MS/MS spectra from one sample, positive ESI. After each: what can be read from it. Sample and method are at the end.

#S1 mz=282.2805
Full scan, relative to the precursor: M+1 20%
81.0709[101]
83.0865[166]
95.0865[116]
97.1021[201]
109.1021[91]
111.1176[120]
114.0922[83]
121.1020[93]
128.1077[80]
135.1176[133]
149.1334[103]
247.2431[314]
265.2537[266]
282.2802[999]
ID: A weak lead: FA 18:1 amide, C18H35NO, [M+H]+. RT = 3.6 min Collision energy 25.
Fragment ions: 81.0709 C6H9+; 83.0865 C6H11+ (C12H25NO lost); 95.0865 C7H11+ (C11H25NO lost); 97.1021 C7H13+ (C11H23NO lost); 109.1021 C8H13+ (C10H23NO lost); 111.1176 C8H15+ (C10H21NO lost); 114.0922 C6H12NO+ (C12H24 lost); 128.1077 C7H14NO+ (C11H22 lost); 135.1176 C10H15+ (C8H21NO lost); 149.1334 C11H17+ (C7H19NO lost); 247.2431 C18H31+ (H2O + NH3 lost); 282.2802 C18H36NO+ (precursor)

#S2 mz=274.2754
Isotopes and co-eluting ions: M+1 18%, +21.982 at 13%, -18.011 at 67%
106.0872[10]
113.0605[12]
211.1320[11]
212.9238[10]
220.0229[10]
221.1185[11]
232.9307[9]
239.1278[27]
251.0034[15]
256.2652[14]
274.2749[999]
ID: Best ion formula, uncertain: C16H36NO2+. RT = 3.6 min Collision energy 25.

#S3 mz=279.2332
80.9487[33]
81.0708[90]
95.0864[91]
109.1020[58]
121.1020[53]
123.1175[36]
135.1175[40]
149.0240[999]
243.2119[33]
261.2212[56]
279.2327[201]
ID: Composition C18H31O2+; not identified further. Some main peaks are unassigned, so the spectrum may be mixed. The spectrum may be mixed. RT = 3.6 min Collision energy 25.

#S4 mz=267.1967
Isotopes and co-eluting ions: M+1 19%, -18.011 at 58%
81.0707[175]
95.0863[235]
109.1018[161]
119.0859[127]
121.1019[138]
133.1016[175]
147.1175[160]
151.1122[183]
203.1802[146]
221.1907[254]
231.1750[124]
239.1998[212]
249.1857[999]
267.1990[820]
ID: Composition C16H27O3+; not identified further. RT = 3.6 min Collision energy 25.
Fragment ions: 81.0707 C6H9+ (C10H18O3 lost); 95.0863 C7H11+ (C9H16O3 lost); 109.1018 C8H13+ (C8H14O3 lost); 119.0859 C9H11+ (C7H16O3 lost); 133.1016 C10H13+ (C6H14O3 lost); 147.1175 C11H15+ (C5H12O3 lost); 151.1122 C10H15O+ (C6H12O2 lost); 203.1802 C15H23+ (CH2O2 + H2O lost); 267.1990 C16H27O3+ (precursor)

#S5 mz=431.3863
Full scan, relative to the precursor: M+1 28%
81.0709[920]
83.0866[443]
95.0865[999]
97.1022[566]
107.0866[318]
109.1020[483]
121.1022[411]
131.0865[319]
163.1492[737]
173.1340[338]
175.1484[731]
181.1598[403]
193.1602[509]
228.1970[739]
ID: Ranked ion formulas (unconfirmed): C24H51N2O4+, score 0.74. Under C24H51N2O4+: main product ions: 228.1970 C13H26NO2+, 193.1602 C13H21O+, 181.1598 C12H21O+, 173.1340 C13H17+, 163.1492 C12H19+, 131.0865 C10H11+, 109.1020 C8H13+, 107.0866 C8H11+, 97.1022 C7H13+, 95.0865 C7H11+, 83.0866 C6H11+, 81.0709 C6H9+. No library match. RT = 3.6 min Collision energy 25.

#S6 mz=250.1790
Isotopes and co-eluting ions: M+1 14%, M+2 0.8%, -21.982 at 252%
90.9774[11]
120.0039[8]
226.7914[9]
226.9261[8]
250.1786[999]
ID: Composition C13H25NNaO2+; not identified further. Another ion of the same compound would help confirm this. RT = 3.6 min Collision energy 25.

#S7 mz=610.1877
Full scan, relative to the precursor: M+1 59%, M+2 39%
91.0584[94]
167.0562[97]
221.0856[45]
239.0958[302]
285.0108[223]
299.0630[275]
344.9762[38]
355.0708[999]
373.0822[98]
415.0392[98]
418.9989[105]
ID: Likely siloxane background ion. RT = 3.6 min Collision energy 25.

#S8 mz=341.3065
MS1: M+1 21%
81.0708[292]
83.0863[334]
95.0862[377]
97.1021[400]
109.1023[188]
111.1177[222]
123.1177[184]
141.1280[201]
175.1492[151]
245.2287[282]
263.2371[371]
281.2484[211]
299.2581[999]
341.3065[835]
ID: Likely formula C21H40O3 ([M+H]+, ion C21H41O3+). RT = 3.6 min Collision energy 25.
Fragment ions: 81.0708 C6H9+; 83.0863 C6H11+; 95.0862 C7H11+; 97.1021 C7H13+; 109.1023 C8H13+; 111.1177 C8H15+; 123.1177 C9H15+; 141.1280 C9H17O+; 175.1492 C13H19+ (C8H22O3 lost); 245.2287 C18H29+ (C3H12O3 lost); 341.3065 C21H41O3+ (precursor)

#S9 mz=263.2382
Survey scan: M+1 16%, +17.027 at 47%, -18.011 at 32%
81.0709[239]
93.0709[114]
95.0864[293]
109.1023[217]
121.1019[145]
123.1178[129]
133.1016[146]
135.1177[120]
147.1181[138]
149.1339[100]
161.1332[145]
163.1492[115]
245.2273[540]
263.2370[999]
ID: Losses from the precursor: H2O to 245.2273. Small ions: 163.1492 C12H19+, 161.1332 C12H17+, 149.1339 C11H17+, 147.1181 C11H15+, 135.1177 C10H15+, 123.1178 C9H15+, 109.1023 C8H13+, 95.0864 C7H11+, 93.0709 C7H9+, 81.0709 C6H9+. No confident formula. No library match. RT = 3.6 min Collision energy 25.

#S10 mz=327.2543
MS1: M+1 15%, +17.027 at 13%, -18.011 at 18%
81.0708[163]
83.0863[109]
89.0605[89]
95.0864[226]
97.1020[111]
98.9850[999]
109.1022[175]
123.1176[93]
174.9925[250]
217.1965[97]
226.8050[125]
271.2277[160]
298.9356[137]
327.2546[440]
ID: Composition C19H35O4+; not identified further. A better scan would help confirm this. RT = 3.6 min Collision energy 25.

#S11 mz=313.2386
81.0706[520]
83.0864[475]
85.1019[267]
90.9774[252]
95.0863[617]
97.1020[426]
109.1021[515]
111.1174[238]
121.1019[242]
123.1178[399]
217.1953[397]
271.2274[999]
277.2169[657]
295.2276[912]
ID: Composition C18H33O4+; not identified further. The spectrum may be mixed. RT = 3.6 min Collision energy 25.
Fragment ions: 81.0706 C6H9+; 83.0864 C6H11+; 85.1019 C6H13+; 95.0863 C7H11+; 97.1020 C7H13+; 109.1021 C8H13+; 111.1174 C8H15+; 123.1178 C9H15+ (C9H18O4 lost)

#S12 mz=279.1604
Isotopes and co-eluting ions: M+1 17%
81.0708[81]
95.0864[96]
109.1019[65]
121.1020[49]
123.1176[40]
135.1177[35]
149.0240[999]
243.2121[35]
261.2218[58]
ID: Likely formula C16H22O4 ([M+H]+, ion C16H23O4+). Class: Benzene and substituted derivatives. RT = 3.6 min Collision energy 25.
Fragment ions: 81.0708 C6H9+ (C10H14O4 lost); 95.0864 C7H11+ (C9H12O4 lost); 109.1019 C8H13+ (C8H10O4 lost); 123.1176 C9H15+ (C7H8O4 lost); 149.0240 C8H5O3+ (C8H18O lost)
Possible structures for C16H22O4 [M+H]+ (probability): Dibutyl phthalate, CCCCOC(=O)c1ccccc1C(=O)OCCCC: 30%; Diisobutyl phthalate, CC(C)COC(=O)c1ccccc1C(=O)OCC(C)C: 6%; not listed: 64%

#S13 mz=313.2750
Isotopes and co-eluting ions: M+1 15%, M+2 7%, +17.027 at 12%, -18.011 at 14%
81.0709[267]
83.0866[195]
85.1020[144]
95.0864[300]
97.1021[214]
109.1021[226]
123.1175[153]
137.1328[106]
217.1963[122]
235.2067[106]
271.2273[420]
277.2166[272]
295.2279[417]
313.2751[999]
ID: Composition C19H37O3+; not identified further. RT = 3.6 min Collision energy 25.
Fragment ions: 81.0709 C6H9+; 83.0866 C6H11+; 85.1020 C6H13+; 95.0864 C7H11+; 97.1021 C7H13+; 109.1021 C8H13+; 123.1175 C9H15+ (C10H22O3 lost); 137.1328 C10H17+ (C9H20O3 lost); 217.1963 C16H25+ (C3H12O3 lost); 235.2067 C16H27O+ (C3H10O2 lost); 313.2751 C19H37O3+ (precursor)

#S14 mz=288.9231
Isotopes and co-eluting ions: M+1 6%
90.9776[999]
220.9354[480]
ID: Likely inorganic or metal-containing ion. RT = 3.7 min Collision energy 25.

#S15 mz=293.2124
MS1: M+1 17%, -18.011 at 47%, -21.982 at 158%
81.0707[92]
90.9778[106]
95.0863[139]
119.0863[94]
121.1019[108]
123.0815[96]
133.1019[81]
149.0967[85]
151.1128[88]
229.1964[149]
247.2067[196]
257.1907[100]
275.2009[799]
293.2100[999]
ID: Losses from the precursor: CH2O2 to 247.2067, CH2O2 + H2O to 229.1964. Small ions: 151.1128 C10H15O+, 133.1019 C10H13+, 123.0815 C8H11O+, 119.0863 C9H11+, 95.0863 C7H11+, 81.0707 C6H9+. No confident formula. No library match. RT = 3.7 min Collision energy 25.

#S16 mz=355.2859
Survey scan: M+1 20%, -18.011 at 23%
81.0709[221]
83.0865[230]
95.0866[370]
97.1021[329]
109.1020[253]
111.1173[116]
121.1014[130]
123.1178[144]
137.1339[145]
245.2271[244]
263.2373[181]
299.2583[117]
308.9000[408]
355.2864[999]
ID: Composition C21H39O4+; not identified further. RT = 3.7 min Collision energy 25.
Fragment ions: 81.0709 C6H9+; 83.0865 C6H11+; 95.0866 C7H11+; 97.1021 C7H13+; 109.1020 C8H13+; 111.1173 C8H15+; 123.1178 C9H15+; 137.1339 C10H17+; 355.2864 C21H39O4+ (precursor)

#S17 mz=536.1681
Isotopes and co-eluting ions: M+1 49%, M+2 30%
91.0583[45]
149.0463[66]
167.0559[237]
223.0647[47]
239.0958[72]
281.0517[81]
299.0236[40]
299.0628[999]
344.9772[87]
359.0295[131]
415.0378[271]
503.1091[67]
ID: Likely siloxane background ion. RT = 3.7 min Collision energy 25.

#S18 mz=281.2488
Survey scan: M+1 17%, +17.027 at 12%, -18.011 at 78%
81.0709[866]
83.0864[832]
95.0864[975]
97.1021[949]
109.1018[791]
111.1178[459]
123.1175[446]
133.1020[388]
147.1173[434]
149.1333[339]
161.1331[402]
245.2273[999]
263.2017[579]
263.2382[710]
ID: Composition C18H33O2+; not identified further. Class: Fatty Acyls. RT = 3.7 min Collision energy 25.
Fragment ions: 81.0709 C6H9+; 83.0864 C6H11+ (C12H22O2 lost); 95.0864 C7H11+ (C11H22O2 lost); 97.1021 C7H13+ (C11H20O2 lost); 109.1018 C8H13+ (C10H20O2 lost); 111.1178 C8H15+ (C10H18O2 lost); 123.1175 C9H15+ (C9H18O2 lost); 133.1020 C10H13+ (C8H20O2 lost); 147.1173 C11H15+ (C7H18O2 lost); 149.1333 C11H17+ (C7H16O2 lost); 263.2382 C18H31O+ (H2O lost)

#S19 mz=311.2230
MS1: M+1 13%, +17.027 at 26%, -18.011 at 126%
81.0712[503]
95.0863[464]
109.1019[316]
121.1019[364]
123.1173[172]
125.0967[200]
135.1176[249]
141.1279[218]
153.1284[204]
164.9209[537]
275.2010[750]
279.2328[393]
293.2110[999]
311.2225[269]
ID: Composition C18H31O4+; not identified further. RT = 3.7 min Collision energy 25.
Fragment ions: 81.0712 C6H9+; 95.0863 C7H11+; 109.1019 C8H13+; 123.1173 C9H15+ (C9H16O4 lost); 125.0967 C8H13O+ (C10H18O3 lost); 135.1176 C10H15+ (C8H16O4 lost); 141.1279 C9H17O+ (C9H14O3 lost); 153.1284 C10H17O+ (C8H14O3 lost); 311.2225 C18H31O4+ (precursor)

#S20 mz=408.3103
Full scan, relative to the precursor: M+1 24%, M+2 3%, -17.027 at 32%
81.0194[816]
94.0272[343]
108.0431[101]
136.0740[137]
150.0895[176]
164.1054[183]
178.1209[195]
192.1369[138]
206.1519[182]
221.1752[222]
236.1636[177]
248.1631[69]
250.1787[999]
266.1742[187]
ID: Best ion formula, uncertain: C22H43NNaO4+. Another ion of the same compound would help confirm this. RT = 3.7 min Collision energy 25.
Fragment ions: 81.0194 CH5O4+; 94.0272 C3H5NNaO+; 108.0431 C4H7NNaO+; 136.0740 C6H11NNaO+; 150.0895 C7H13NNaO+; 164.1054 C8H15NNaO+; 178.1209 C9H17NNaO+; 192.1369 C10H19NNaO+; 236.1636 C12H23NNaO2+ (C10H20O2 lost); 266.1742 C13H25NNaO3+ (C9H18O lost)

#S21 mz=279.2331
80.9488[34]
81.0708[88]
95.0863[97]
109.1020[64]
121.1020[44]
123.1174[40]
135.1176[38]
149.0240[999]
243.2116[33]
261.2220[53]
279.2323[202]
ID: Composition C18H31O2+; not identified further. Some main peaks are unassigned, so the spectrum may be mixed. The spectrum may be mixed. RT = 3.7 min Collision energy 25.

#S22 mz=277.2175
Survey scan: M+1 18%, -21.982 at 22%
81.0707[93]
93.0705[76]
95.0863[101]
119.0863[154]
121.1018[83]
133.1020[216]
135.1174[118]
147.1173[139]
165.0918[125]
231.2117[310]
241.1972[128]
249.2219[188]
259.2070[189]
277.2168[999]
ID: Losses from the precursor: H2O to 259.2070, 2 H2O to 241.1972, CH2O2 to 231.2117. Small ions: 135.1174 C10H15+, 133.1020 C10H13+, 119.0863 C9H11+, 95.0863 C7H11+, 93.0705 C7H9+, 81.0707 C6H9+. No confident formula. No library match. RT = 3.7 min Collision energy 25.

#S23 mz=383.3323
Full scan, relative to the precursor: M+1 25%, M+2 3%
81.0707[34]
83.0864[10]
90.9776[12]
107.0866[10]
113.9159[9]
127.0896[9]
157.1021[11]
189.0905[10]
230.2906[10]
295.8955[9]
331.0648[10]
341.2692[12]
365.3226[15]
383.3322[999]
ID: Best ion formula, uncertain: C27H43O+. RT = 3.7 min Collision energy 25.

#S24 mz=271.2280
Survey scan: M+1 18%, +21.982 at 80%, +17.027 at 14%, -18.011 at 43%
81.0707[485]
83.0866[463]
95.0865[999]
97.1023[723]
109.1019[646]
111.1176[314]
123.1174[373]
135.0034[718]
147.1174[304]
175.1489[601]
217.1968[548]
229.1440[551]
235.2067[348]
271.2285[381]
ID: Likely formula C16H30O3 ([M+H]+, ion C16H31O3+). RT = 3.7 min Collision energy 25.
Fragment ions: 81.0707 C6H9+ (C10H22O3 lost); 83.0866 C6H11+ (C10H20O3 lost); 95.0865 C7H11+ (C9H20O3 lost); 97.1023 C7H13+ (C9H18O3 lost); 109.1019 C8H13+ (C8H18O3 lost); 111.1176 C8H15+ (C8H16O3 lost); 123.1174 C9H15+ (C7H16O3 lost); 147.1174 C11H15+ (C5H16O3 lost); 175.1489 C13H19+ (C3H12O3 lost); 217.1968 C16H25+ (3 H2O lost); 235.2067 C16H27O+ (2 H2O lost); 271.2285 C16H31O3+ (precursor)

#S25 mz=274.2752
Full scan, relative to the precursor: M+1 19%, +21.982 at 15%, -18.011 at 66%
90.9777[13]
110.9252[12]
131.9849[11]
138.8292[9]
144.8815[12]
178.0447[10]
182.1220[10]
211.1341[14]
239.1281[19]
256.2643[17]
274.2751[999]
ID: Best ion formula, uncertain: C16H36NO2+. RT = 3.7 min Collision energy 25.

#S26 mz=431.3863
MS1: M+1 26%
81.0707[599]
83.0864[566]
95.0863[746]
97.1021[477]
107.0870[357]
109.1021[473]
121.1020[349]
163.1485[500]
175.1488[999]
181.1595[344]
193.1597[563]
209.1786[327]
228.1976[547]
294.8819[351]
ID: Small ions: 109.1021 C8H13+, 107.0870 C8H11+, 97.1021 C7H13+, 95.0863 C7H11+, 83.0864 C6H11+, 81.0707 C6H9+. No confident formula. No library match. RT = 3.7 min Collision energy 25.

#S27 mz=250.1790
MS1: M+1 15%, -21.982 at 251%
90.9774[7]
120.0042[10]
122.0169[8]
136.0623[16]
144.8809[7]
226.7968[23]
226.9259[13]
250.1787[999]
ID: Composition C13H25NNaO2+; not identified further. Another ion of the same compound would help confirm this. RT = 3.7 min Collision energy 25.

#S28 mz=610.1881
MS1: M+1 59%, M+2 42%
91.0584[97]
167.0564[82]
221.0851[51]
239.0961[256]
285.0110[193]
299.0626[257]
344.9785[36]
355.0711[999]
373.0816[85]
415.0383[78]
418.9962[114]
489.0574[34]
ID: Likely siloxane background ion. RT = 3.7 min Collision energy 25.

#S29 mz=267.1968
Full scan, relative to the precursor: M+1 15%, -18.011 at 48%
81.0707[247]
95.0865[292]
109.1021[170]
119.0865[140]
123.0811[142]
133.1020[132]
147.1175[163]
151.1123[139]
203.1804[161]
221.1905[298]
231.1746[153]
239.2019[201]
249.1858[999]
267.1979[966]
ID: Composition C16H27O3+; not identified further. RT = 3.7 min Collision energy 25.
Fragment ions: 81.0707 C6H9+ (C10H18O3 lost); 95.0865 C7H11+ (C9H16O3 lost); 109.1021 C8H13+ (C8H14O3 lost); 119.0865 C9H11+ (C7H16O3 lost); 123.0811 C8H11O+ (C8H16O2 lost); 133.1020 C10H13+ (C6H14O3 lost); 147.1175 C11H15+ (C5H12O3 lost); 151.1123 C10H15O+ (C6H12O2 lost); 203.1804 C15H23+ (CH2O2 + H2O lost); 239.2019 C15H27O2+ (CO lost); 267.1979 C16H27O3+ (precursor)

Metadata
Sample origin: Mus musculus
Instrument: Thermo Q Exactive Plus Orbitrap
Genotype: LBP overexpression knock-in (LBP KI/KI)
Time: 16 weeks
Treatment: high-fat diet
Method: positive mode, reversed phase C18
Material: liver
Sample: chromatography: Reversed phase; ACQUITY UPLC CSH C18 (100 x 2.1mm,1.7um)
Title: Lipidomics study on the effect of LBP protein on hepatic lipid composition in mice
